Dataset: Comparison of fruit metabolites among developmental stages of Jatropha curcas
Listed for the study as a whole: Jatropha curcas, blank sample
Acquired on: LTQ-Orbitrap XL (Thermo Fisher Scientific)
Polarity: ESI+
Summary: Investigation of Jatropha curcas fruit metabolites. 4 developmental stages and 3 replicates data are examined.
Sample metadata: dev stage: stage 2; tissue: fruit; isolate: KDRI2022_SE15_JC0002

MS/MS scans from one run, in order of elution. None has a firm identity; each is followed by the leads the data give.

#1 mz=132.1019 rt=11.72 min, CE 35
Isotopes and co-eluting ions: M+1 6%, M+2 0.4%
1) 86.061   999 <C4H8NO+ (loss of C2H6O)>
Call: Composition C6H14NO2+; not identified further. A better scan would help confirm this. Estimated probability 0.92.

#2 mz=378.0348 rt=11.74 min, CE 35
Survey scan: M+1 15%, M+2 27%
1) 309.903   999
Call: Reads as inorganic or metal-containing ion. A better scan would help confirm this. Estimated probability 0.78.

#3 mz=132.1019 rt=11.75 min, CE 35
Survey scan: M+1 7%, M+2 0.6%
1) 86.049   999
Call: Tentative composition C6H14NO2+. Much of the strong signal is not assigned to this ion.

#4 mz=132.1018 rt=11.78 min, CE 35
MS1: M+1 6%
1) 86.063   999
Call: Composition C6H14NO2+; not identified further. A better scan would help confirm this. Much of the strong signal is not assigned to this ion.

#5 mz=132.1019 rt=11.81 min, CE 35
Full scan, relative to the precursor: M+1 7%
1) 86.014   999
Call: Composition C6H14NO2+; not identified further. Much of the strong signal is not assigned to this ion.

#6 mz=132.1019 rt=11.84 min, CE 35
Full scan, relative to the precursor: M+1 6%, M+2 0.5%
1) 86.095   999 <C5H12N+ (loss of CH2O2)>
Call: Likely formula C6H13NO2 ([M+H]+, ion C6H14NO2+). Likely class: Carboxylic acids and derivatives. Estimated probability 0.91.
Chance of each structure for C6H13NO2 [M+H]+: Leucine, CC(C)CC(N)C(=O)O (0.19) | Isoleucine, CCC(C)C(N)C(=O)O (0.04) | not listed (0.77)

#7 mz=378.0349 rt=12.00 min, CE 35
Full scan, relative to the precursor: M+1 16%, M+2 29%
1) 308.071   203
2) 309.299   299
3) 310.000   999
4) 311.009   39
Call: Reads as inorganic or metal-containing ion. A better scan would help confirm this. Estimated probability 0.78.

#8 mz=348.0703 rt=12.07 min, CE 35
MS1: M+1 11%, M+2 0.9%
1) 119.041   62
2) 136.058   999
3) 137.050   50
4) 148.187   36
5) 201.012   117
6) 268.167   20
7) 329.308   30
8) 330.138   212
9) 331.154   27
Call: Tentative composition C10H15N5O7P+. Estimated probability 0.65.
Chance of each structure for C10H14N5O7P [M+H]+: 2'-Adenylic acid, Nc1ncnc2c1ncn2C1OC(CO)C(O)C1OP(=O)(O)O (0.30) | not listed (0.70)

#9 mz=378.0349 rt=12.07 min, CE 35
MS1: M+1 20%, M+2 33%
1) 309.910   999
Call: Reads as inorganic or metal-containing ion. A better scan would help confirm this. Estimated probability 0.78.

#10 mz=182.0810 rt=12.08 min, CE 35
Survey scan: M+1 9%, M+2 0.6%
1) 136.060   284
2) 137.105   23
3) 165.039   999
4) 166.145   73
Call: Tentative composition C9H12NO3+. A better scan would help confirm this. Much of the strong signal is not assigned to this ion.

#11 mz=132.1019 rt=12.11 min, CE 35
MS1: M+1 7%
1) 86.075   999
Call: Composition C6H14NO2+; not identified further. Much of the strong signal is not assigned to this ion.

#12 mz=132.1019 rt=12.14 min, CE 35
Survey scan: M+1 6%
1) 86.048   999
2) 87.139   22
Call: Tentative composition C6H14NO2+. A better scan would help confirm this. Much of the strong signal is not assigned to this ion.

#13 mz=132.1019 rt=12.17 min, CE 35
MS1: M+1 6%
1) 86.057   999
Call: Composition C6H14NO2+; not identified further. A better scan would help confirm this. Much of the strong signal is not assigned to this ion.

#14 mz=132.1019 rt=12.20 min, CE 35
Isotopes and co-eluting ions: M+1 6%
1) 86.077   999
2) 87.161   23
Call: Composition C6H14NO2+; not identified further. A better scan would help confirm this. Much of the strong signal is not assigned to this ion.

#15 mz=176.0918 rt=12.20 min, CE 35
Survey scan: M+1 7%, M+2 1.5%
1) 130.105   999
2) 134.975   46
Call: Composition C7H14NO4+; not identified further. A better scan would help confirm this. Much of the strong signal is not assigned to this ion.

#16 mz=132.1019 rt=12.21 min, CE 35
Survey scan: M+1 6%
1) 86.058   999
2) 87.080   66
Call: Composition C6H14NO2+; not identified further. A better scan would help confirm this. Much of the strong signal is not assigned to this ion.

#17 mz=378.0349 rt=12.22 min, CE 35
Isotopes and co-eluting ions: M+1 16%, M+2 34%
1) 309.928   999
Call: Reads as inorganic or metal-containing ion. A better scan would help confirm this. Estimated probability 0.78.

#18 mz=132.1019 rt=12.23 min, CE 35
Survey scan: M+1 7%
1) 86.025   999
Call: Tentative composition C6H14NO2+. A better scan would help confirm this. Much of the strong signal is not assigned to this ion.

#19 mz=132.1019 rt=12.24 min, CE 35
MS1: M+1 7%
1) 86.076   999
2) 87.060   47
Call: Composition C6H14NO2+; not identified further. A better scan would help confirm this. Much of the strong signal is not assigned to this ion.

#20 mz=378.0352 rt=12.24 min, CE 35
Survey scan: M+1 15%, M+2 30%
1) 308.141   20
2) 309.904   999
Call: Reads as inorganic or metal-containing ion. A better scan would help confirm this. Estimated probability 0.78.

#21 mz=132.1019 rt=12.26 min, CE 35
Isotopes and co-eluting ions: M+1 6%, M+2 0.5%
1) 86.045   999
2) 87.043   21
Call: Composition C6H14NO2+; not identified further. Much of the strong signal is not assigned to this ion.

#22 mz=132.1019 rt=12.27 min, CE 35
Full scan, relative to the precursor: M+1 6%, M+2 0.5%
1) 86.061   999 <C4H8NO+ (loss of C2H6O)>
2) 87.098   70
Call: Composition C6H14NO2+; not identified further. A better scan would help confirm this. Estimated probability 0.92.

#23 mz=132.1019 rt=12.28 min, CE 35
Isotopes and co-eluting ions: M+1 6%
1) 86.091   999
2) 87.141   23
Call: Composition C6H14NO2+; not identified further. A better scan would help confirm this. Much of the strong signal is not assigned to this ion.

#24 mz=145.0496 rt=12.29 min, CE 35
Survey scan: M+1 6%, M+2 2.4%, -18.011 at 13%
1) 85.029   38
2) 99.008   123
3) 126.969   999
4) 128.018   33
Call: Tentative composition C6H9O4+. Much of the strong signal is not assigned to this ion.

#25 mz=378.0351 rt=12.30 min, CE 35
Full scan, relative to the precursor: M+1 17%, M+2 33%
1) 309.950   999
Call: Reads as inorganic or metal-containing ion. A better scan would help confirm this. Estimated probability 0.78.

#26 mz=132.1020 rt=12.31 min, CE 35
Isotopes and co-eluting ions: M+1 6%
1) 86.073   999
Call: Composition C6H14NO2+; not identified further. A better scan would help confirm this. Estimated probability 0.96.

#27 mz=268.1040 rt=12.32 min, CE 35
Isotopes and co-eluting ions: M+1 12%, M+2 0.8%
1) 136.062   999 <C5H6N5+ protonated adenine>
2) 137.059   58
Call: [M+H]+ of C10H13N5O4, probably Adenosine, Nc1ncnc2c1ncn2C1OC(CO)C(O)C1O. Estimated probability 0.80.
Chance of each structure for C10H13N5O4 [M+H]+: Adenosine, Nc1ncnc2c1ncn2C1OC(CO)C(O)C1O (0.80) | not listed (0.20)

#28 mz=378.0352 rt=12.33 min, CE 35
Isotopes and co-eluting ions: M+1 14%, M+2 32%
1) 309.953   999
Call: Reads as inorganic or metal-containing ion. A better scan would help confirm this. Estimated probability 0.78.

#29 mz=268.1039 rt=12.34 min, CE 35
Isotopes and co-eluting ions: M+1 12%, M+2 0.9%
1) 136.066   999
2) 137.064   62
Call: Composition C10H14N5O4+; not identified further. A better scan would help confirm this. Much of the strong signal is not assigned to this ion.

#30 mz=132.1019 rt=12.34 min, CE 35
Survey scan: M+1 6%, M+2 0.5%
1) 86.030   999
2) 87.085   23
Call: Tentative composition C6H14NO2+. Much of the strong signal is not assigned to this ion.

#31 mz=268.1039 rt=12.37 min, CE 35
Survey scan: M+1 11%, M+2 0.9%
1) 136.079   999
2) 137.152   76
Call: Composition C10H14N5O4+; not identified further. A better scan would help confirm this. Much of the strong signal is not assigned to this ion.

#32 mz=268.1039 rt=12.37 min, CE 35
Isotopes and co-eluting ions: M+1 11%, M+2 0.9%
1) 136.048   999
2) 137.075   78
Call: [M+H]+ of C10H13N5O4, probably Adenosine, Nc1ncnc2c1ncn2C1OC(CO)C(O)C1O. A better scan would help confirm this. Estimated probability 0.74.
Chance of each structure for C10H13N5O4 [M+H]+: Adenosine, Nc1ncnc2c1ncn2C1OC(CO)C(O)C1O (0.74) | not listed (0.26)

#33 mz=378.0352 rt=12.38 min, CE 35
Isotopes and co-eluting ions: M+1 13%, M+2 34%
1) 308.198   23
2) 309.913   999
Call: Reads as inorganic or metal-containing ion. A better scan would help confirm this. Estimated probability 0.78.

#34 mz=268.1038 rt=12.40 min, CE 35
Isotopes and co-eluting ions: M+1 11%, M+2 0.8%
1) 136.034   999
2) 137.047   68 <C5H5N4O+ (loss of C5H9NO3)>
Call: [M+H]+ of C10H13N5O4, probably Adenosine, Nc1ncnc2c1ncn2C1OC(CO)C(O)C1O. A better scan would help confirm this. Estimated probability 0.76.
Chance of each structure for C10H13N5O4 [M+H]+: Adenosine, Nc1ncnc2c1ncn2C1OC(CO)C(O)C1O (0.76) | not listed (0.24)
